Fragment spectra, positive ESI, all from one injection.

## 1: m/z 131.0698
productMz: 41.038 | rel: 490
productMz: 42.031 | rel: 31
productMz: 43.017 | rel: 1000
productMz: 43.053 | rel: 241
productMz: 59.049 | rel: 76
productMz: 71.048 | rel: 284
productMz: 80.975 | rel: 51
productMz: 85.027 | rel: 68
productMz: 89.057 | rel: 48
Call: Likely Mevalolactone, CC1(O)CCOC(=O)C1 (C6H10O3, [M+H]+). Class: Lactones. Estimated probability 0.75. Eluted at 1.6 min.
Peak formulas, by exact mass: 41.038 C3H5+; 43.017 C2H3O+; 43.053 C3H7+; 59.049 C3H7O+; 71.048 C4H7O+
Candidates for C6H10O3 [M+H]+, with the chance of each: 0.75 Mevalolactone, CC1(O)CCOC(=O)C1; 0.06 3-oxobutan-2-yl acetate, CC(=O)OC(C)C(C)=O; 0.05 3-Oxohexanoic acid, CCCC(=O)CC(=O)O; 0.14 something else

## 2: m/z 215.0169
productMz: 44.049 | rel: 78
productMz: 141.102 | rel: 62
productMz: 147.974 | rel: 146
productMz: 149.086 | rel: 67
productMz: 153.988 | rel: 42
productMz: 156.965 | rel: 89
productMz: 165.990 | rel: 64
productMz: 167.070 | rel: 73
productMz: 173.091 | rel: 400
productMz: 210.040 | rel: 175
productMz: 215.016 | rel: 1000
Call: No confident match or formula. Eluted at 1.6 min.

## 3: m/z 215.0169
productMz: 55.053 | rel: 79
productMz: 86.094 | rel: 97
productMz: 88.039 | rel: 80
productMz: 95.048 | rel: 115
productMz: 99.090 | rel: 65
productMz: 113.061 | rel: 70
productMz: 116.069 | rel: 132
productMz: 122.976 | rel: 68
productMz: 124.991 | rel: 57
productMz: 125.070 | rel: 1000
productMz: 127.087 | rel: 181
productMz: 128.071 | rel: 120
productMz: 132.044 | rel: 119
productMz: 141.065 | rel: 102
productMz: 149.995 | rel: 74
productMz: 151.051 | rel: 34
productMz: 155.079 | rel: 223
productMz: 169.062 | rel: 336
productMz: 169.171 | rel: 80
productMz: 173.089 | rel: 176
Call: Unassigned. Eluted at 1.6 min.

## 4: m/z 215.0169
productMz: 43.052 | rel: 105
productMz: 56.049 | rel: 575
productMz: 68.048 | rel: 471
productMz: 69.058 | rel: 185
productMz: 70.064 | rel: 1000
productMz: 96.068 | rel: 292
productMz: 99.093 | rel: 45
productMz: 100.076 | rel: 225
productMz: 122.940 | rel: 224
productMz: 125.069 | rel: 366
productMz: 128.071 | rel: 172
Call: Not annotated. Eluted at 1.6 min.

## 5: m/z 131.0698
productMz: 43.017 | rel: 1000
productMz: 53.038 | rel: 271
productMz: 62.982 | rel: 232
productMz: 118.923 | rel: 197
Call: C6H11O3+; most likely C6H10O3 as [M+H]+. No structure assigned. Estimated probability 0.73. Eluted at 1.7 min.
Peak formulas, by exact mass: 43.017 C2H3O+; 53.038 C4H5+

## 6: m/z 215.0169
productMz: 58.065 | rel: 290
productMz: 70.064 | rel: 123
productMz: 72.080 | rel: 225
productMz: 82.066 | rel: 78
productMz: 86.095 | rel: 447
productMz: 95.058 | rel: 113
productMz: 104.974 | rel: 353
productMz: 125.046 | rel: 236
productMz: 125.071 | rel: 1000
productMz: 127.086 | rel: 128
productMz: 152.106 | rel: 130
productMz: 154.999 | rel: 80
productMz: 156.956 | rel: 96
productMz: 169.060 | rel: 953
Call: No annotation. Eluted at 1.7 min.

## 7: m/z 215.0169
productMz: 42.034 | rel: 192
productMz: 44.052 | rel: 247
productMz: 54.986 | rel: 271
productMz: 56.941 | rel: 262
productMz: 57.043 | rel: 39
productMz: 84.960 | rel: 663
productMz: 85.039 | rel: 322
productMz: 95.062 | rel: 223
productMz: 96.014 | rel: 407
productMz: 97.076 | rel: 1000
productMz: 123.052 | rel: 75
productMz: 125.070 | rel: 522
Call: Unknown. Eluted at 1.7 min.

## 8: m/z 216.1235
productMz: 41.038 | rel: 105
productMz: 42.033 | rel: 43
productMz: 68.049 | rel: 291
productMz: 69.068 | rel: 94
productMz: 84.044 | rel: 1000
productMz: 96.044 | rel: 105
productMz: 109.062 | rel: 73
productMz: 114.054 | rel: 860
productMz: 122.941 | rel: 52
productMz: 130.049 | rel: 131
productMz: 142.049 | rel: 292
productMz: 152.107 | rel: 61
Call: Tentatively CC(C)(O)CCN1C(=O)CCC1C(=O)O (C10H17NO4, [M+H]+). Class: Carboxylic acids and derivatives. Estimated probability 0.68. Eluted at 1.9 min.
Peak formulas, by exact mass: 41.038 C3H5+; 42.033 C2H4N+; 68.049 C4H6N+; 84.044 C4H6NO+; 96.044 C5H6NO+; 114.054 C5H8NO2+; 130.049 C5H8NO3+; 142.049 C6H8NO3+; 152.107 C9H14NO+
Candidates for C10H17NO4 [M+H]+, with the chance of each: 0.68 CC(C)(O)CCN1C(=O)CCC1C(=O)O; 0.03 COCC(C)CN1C(=O)CCC1C(=O)O; 0.29 something else

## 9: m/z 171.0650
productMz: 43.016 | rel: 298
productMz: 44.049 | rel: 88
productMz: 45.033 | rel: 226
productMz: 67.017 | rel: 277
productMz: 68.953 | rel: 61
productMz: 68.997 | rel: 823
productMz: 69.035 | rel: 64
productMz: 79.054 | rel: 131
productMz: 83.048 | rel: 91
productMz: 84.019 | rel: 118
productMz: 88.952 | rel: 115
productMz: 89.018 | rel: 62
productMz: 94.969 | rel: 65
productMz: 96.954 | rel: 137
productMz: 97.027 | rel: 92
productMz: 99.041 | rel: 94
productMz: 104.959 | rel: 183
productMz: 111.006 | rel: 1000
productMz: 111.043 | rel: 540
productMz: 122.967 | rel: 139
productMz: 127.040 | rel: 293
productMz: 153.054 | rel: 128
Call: C8H11O4+; most likely C8H10O4 as [M+H]+. No structure assigned. This scan alone may not settle the call. Estimated probability 0.93. Eluted at 2.0 min.
Peak formulas, by exact mass: 45.033 C2H5O+; 67.017 C4H3O+; 68.997 C3HO2+; 79.054 C6H7+; 83.048 C5H7O+; 111.043 C6H7O2+; 127.040 C6H7O3+; 153.054 C8H9O3+
Candidates for C8H10O4 [M+H]+, with the chance of each: 0.15 4-hydroxy-6-(2-hydroxypropyl)pyran-2-one, CC(O)Cc1cc(O)cc(=O)o1 (in silico); 0.05 3-acetyl-6-methyloxane-2,4-dione, CC(=O)C1C(=O)CC(C)OC1=O; 0.80 something else

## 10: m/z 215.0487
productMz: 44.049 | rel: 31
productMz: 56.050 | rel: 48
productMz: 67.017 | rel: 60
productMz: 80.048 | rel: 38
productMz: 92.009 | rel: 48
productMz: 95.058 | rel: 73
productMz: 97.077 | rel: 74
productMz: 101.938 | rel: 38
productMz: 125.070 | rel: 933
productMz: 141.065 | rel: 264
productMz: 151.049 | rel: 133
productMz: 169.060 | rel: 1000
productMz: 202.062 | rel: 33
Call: Best ion formula, uncertain: C8H11N2O3S+. Estimated probability 0.80. Eluted at 2.1 min.
Peak formulas, by exact mass: 56.050 C3H6N+; 67.017 C4H3O+; 125.070 C6H9N2O+; 141.065 C6H9N2O2+; 151.049 C7H7N2O2+; 169.060 C7H9N2O3+

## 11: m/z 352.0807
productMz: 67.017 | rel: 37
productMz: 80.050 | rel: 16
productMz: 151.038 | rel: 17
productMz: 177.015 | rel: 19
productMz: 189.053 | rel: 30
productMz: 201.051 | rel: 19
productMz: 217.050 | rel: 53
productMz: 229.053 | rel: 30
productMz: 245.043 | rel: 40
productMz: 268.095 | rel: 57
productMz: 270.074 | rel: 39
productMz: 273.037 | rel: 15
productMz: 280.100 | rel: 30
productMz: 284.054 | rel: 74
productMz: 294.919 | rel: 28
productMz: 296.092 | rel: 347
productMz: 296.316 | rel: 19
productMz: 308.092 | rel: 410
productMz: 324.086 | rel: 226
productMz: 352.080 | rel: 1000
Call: Best ion formula, uncertain: C19H14NO6+. Estimated probability 0.73. Eluted at 2.1 min.
Peak formulas, by exact mass: 67.017 C4H3O+; 151.038 C8H7O3+; 189.053 C11H9O3+; 217.050 C12H9O4+; 245.043 C13H9O5+; 268.095 C16H14NO3+; 270.074 C15H12NO4+; 284.054 C15H10NO5+; 296.092 C17H14NO4+; 308.092 C18H14NO4+; 324.086 C18H14NO5+; 352.080 C19H14NO6+ precursor

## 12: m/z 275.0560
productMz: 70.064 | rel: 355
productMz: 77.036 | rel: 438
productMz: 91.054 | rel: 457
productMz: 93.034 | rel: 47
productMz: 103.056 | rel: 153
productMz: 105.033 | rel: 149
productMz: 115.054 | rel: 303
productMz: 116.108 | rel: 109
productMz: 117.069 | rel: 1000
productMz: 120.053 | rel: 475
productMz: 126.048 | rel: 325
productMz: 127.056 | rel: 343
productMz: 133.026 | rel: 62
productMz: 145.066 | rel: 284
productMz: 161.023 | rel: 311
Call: Fragments with one fitting formula: 117.069 C9H9+, 115.054 C9H7+, 91.054 C7H7+, 70.064 C4H8N+. Eluted at 2.1 min.

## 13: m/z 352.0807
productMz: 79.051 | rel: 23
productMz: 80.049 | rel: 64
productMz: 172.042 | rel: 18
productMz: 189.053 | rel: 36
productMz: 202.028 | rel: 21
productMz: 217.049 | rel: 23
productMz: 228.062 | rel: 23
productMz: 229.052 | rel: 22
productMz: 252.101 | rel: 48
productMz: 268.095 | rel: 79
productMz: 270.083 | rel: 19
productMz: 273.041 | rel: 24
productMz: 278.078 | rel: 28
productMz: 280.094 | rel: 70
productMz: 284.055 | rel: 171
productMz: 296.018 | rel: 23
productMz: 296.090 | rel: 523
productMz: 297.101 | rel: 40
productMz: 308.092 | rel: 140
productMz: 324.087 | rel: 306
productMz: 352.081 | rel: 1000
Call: Best ion formula, uncertain: C19H14NO6+. Estimated probability 0.73. Eluted at 2.1 min.
Peak formulas, by exact mass: 80.049 C5H6N+; 217.049 C12H9O4+; 252.101 C16H14NO2+; 268.095 C16H14NO3+; 284.055 C15H10NO5+; 296.090 C17H14NO4+; 308.092 C18H14NO4+; 324.087 C18H14NO5+; 352.081 C19H14NO6+ precursor

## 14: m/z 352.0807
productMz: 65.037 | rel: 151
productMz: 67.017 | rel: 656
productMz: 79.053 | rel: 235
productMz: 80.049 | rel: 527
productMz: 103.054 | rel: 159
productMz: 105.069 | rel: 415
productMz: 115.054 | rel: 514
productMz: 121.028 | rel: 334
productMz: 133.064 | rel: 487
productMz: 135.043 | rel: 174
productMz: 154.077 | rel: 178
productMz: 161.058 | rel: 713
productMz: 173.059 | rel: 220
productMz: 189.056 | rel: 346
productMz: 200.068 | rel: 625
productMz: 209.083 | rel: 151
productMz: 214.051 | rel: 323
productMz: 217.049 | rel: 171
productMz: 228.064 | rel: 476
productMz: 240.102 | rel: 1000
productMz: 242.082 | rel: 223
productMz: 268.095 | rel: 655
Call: Best ion formula, uncertain: C19H14NO6+. Estimated probability 0.55. Eluted at 2.1 min.
Peak formulas, by exact mass: 67.017 C4H3O+; 79.053 C6H7+; 80.049 C5H6N+; 103.054 C8H7+; 115.054 C9H7+; 121.028 C7H5O2+; 133.064 C9H9O+; 135.043 C8H7O2+; 154.077 C12H10+•; 173.059 C11H9O2+; 209.083 C14H11NO+•; 217.049 C12H9O4+; 228.064 C13H10NO3+; 268.095 C16H14NO3+
Candidates for C19H13NO6 [M+H]+, with the chance of each: 0.15 COc1ccc2oc(C(=O)ON3C(=O)c4ccccc4C3=O)c(C)c2c1; 0.10 CC1(C)OC(=O)c2cc(C(=O)ON3C(=O)c4ccccc4C3=O)ccc21; 0.07 CC1(C)OC(=O)c2c(C(=O)ON3C(=O)c4ccccc4C3=O)cccc21; 0.03 COc1ccc2oc(C)c(C(=O)ON3C(=O)c4ccccc4C3=O)c2c1; 0.65 something else

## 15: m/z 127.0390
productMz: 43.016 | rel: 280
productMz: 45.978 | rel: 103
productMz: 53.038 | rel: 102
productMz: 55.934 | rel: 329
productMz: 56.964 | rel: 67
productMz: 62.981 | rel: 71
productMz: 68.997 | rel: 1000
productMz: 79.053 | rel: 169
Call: The ion is C6H7O3+. This scan alone may not settle the call. Estimated probability 0.96. Eluted at 2.3 min.
Peak formulas, by exact mass: 53.038 C4H5+; 68.997 C3HO2+

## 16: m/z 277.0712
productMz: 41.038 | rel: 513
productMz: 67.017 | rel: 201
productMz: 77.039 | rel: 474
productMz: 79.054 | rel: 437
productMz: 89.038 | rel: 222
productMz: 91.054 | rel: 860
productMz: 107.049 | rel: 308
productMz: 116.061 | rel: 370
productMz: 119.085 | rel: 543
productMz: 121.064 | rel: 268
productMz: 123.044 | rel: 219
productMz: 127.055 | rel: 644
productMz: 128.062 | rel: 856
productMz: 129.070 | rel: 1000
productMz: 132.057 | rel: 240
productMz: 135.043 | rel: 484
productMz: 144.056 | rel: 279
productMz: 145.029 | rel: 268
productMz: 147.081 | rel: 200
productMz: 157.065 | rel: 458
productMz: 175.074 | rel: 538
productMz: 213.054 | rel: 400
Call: C14H13O6+; most likely C14H12O6 as [M+H]+. No structure assigned. Estimated probability 0.76. Eluted at 2.5 min.
Peak formulas, by exact mass: 41.038 C3H5+; 67.017 C4H3O+; 77.039 C6H5+; 79.054 C6H7+; 89.038 C7H5+; 91.054 C7H7+; 107.049 C7H7O+; 121.064 C8H9O+; 123.044 C7H7O2+; 127.055 C10H7+; 128.062 C10H8+•; 129.070 C10H9+; 132.057 C9H8O+•; 135.043 C8H7O2+; 144.056 C10H8O+•; 145.029 C9H5O2+; 147.081 C10H11O+; 157.065 C11H9O+; 213.054 C13H9O3+

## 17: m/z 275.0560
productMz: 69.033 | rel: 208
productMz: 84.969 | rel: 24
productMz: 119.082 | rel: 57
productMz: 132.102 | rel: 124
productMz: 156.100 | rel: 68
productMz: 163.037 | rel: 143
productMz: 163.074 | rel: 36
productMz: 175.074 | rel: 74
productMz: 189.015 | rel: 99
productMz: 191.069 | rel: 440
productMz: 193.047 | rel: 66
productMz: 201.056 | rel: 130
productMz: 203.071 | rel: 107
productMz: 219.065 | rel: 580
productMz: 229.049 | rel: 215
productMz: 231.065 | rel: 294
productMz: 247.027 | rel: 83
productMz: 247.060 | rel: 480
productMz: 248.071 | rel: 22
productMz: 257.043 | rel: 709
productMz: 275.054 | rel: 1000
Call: Best ion formula, uncertain: C14H11O6+. Estimated probability 0.80. Eluted at 2.5 min.
Peak formulas, by exact mass: 69.033 C4H5O+; 175.074 C11H11O2+; 191.069 C11H11O3+; 203.071 C12H11O3+; 219.065 C12H11O4+; 229.049 C13H9O4+; 231.065 C13H11O4+; 247.060 C13H11O5+; 257.043 C14H9O5+; 275.054 C14H11O6+ precursor
Candidates for C14H10O6 [M+H]+, with the chance of each: 0.06 3,4,8,9-tetrahydroxy-1-methylbenzo[c]chromen-6-one, Cc1cc(O)c(O)c2oc(=O)c3cc(O)c(O)cc3c12; 0.04 3,4,9,10-tetrahydroxy-8-methylbenzo[c]chromen-6-one, Cc1cc2c(=O)oc3c(O)c(O)ccc3c2c(O)c1O; 0.04 1,2,3-trihydroxy-6-methoxyxanthen-9-one, COc1ccc2c(=O)c3c(O)c(O)c(O)cc3oc2c1; 0.86 something else

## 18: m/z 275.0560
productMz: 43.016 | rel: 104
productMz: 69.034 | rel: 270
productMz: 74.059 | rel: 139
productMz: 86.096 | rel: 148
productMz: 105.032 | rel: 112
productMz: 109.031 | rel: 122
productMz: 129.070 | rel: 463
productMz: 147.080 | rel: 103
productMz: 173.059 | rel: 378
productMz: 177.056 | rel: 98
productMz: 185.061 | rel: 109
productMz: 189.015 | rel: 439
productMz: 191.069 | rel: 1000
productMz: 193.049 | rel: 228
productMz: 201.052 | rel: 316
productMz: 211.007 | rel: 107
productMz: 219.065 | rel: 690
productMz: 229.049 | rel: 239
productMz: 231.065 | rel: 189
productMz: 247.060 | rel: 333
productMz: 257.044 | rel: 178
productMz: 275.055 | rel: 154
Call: Likely metal adduct ion. Estimated probability 0.63. Eluted at 2.5 min.

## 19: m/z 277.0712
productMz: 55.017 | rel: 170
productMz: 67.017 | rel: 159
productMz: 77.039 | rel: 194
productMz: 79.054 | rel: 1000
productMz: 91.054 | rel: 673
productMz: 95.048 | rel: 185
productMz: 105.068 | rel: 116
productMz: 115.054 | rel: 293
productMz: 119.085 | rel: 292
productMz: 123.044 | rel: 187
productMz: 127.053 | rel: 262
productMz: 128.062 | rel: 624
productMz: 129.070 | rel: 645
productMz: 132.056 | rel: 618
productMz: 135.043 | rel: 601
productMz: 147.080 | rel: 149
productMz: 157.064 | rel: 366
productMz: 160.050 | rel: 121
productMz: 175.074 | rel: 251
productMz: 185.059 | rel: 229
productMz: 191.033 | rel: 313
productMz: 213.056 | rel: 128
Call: C14H13O6+; most likely C14H12O6 as [M+H]+. No structure assigned. Estimated probability 0.77. Eluted at 2.5 min.
Peak formulas, by exact mass: 55.017 C3H3O+; 67.017 C4H3O+; 77.039 C6H5+; 79.054 C6H7+; 91.054 C7H7+; 95.048 C6H7O+; 115.054 C9H7+; 123.044 C7H7O2+; 128.062 C10H8+•; 129.070 C10H9+; 132.056 C9H8O+•; 135.043 C8H7O2+; 147.080 C10H11O+; 157.064 C11H9O+; 175.074 C11H11O2+; 185.059 C12H9O2+; 191.033 C10H7O4+; 213.056 C13H9O3+

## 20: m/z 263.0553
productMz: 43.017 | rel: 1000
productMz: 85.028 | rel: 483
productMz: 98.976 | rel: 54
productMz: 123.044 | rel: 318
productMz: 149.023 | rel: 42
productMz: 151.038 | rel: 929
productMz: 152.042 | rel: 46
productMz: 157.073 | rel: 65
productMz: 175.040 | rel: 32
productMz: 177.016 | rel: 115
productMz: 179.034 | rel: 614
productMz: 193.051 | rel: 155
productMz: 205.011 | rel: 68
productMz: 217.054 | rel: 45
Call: C13H11O6+; most likely C13H10O6 as [M+H]+. No structure assigned. Estimated probability 0.86. Eluted at 2.6 min.
Peak formulas, by exact mass: 43.017 C2H3O+; 85.028 C4H5O2+; 123.044 C7H7O2+; 149.023 C8H5O3+; 151.038 C8H7O3+; 179.034 C9H7O4+
Candidates for C13H10O6 [M+H]+, with the chance of each: 0.24 CC1=CC(=O)C(=Cc2c(O)cc(C)oc2=O)C(=O)O1; 0.05 Erubescenschromone A, CC1=CC(=O)C2(COc3cc(O)c(O)cc3C2=O)O1; 0.71 something else

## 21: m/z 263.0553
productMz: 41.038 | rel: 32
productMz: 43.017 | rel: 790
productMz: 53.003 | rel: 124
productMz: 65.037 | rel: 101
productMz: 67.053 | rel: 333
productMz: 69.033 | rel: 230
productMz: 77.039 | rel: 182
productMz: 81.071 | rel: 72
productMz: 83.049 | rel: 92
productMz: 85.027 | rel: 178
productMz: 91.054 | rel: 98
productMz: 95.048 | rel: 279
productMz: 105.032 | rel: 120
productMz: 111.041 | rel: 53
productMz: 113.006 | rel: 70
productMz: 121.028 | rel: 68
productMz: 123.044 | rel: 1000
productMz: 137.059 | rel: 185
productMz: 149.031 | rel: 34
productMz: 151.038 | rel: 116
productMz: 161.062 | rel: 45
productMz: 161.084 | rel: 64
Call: Best ion formula, uncertain: C13H11O6+. Estimated probability 0.71. Eluted at 2.6 min.
Peak formulas, by exact mass: 43.017 C2H3O+; 53.003 C3HO+; 67.053 C5H7+; 69.033 C4H5O+; 77.039 C6H5+; 83.049 C5H7O+; 91.054 C7H7+; 95.048 C6H7O+; 121.028 C7H5O2+; 123.044 C7H7O2+; 151.038 C8H7O3+
Candidates for C13H10O6 [M+H]+, with the chance of each: 0.30 CC1=CC(=O)C(=Cc2c(O)cc(C)oc2=O)C(=O)O1; 0.70 something else

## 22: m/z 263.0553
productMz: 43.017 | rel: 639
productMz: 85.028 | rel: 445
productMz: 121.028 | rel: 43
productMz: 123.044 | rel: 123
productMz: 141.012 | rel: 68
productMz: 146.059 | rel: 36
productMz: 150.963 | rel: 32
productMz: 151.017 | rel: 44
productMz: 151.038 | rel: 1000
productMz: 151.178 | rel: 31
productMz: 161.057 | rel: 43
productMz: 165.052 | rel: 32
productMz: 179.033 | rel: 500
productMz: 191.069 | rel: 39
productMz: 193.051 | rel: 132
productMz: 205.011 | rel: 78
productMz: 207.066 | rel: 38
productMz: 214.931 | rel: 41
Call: C13H11O6+; most likely C13H10O6 as [M+H]+. No structure assigned. Estimated probability 0.85. Eluted at 2.6 min.
Peak formulas, by exact mass: 43.017 C2H3O+; 85.028 C4H5O2+; 121.028 C7H5O2+; 123.044 C7H7O2+; 151.038 C8H7O3+; 179.033 C9H7O4+
Candidates for C13H10O6 [M+H]+, with the chance of each: 0.24 CC1=CC(=O)C(=Cc2c(O)cc(C)oc2=O)C(=O)O1; 0.05 Erubescenschromone A, CC1=CC(=O)C2(COc3cc(O)c(O)cc3C2=O)O1; 0.71 something else

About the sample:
Organism or sample type: Penicillium atrosanguineum
MS platform: 6545 Q-TOF LC/MS
Preparation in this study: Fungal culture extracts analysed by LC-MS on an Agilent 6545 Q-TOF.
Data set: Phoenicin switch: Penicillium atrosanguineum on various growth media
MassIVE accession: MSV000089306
